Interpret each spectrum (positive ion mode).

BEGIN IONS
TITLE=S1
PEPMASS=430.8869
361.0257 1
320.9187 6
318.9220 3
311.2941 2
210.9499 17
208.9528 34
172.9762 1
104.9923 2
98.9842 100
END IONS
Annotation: Reads as inorganic or metal-containing ion. Confidence 0.80. Retention time: 85.4 min.

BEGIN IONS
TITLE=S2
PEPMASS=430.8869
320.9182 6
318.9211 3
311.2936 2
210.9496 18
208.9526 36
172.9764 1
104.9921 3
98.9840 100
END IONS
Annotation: Reads as inorganic or metal-containing ion. Confidence 0.80. Retention time: 86.5 min.

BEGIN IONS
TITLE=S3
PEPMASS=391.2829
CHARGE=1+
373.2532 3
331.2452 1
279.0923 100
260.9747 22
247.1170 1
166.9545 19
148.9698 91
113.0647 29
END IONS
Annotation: Best ion formula, uncertain: C24H39O4+. This scan alone may not settle the call. Much of the strong signal is not assigned to this ion. Retention time: 87.0 min.

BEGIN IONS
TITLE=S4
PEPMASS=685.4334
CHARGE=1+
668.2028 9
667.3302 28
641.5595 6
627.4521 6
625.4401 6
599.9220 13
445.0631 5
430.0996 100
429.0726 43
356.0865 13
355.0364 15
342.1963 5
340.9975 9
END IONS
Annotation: Composition C42H63NaO4P+; not identified further. Another ion of the same compound would help confirm this. Retention time: 88.9 min.

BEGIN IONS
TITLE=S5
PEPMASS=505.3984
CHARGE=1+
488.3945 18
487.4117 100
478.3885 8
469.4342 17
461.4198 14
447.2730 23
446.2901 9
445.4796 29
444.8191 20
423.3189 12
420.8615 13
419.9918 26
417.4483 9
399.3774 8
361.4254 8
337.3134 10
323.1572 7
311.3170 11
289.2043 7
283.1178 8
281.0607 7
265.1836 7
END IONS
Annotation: Best ion formula, uncertain: C30H53N2O4+. This scan alone may not settle the call. Much of the strong signal is not assigned to this ion. Retention time: 89.9 min.

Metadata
Sample origin: Mus musculus
Instrument: LTQ Orbitrap Velos
Strain: C57BL/6J
Extract: MPLEx chloroform/methanol, lipid phase
Treatment: West Nile virus E218A mutant
Method: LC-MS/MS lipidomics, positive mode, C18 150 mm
Material: brain cortex
Time: 4 days
Dataset: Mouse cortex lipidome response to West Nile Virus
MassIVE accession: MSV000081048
